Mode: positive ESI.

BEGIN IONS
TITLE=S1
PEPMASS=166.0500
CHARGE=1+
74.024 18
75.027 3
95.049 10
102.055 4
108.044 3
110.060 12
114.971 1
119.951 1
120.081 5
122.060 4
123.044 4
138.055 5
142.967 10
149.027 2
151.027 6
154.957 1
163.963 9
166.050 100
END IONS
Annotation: Likely formula C8H7NO3 ([M+H]+, ion C8H8NO3+). tR 66 s.
Assigned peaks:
166.050 = precursor
151.027 = C7H5NO3+•
138.055 = C7H8NO2+ loss of CO
123.044 = C7H7O2+ loss of HNCO
122.060 = C7H8NO+ loss of CO2
110.060 = C6H8NO+ loss of C2O2
108.044 = C6H6NO+ loss of C2H2O2
95.049 = C6H7O+ loss of C2HNO2
74.024 = C2H4NO2+ loss of C6H4O

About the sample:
Mass spectrometer: Q Exactive
Study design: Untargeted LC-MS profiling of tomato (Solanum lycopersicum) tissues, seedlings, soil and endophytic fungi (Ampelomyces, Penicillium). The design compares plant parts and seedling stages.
Run type: blank
Method: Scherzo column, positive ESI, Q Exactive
Study: Tomato Endophyte Positive Mode
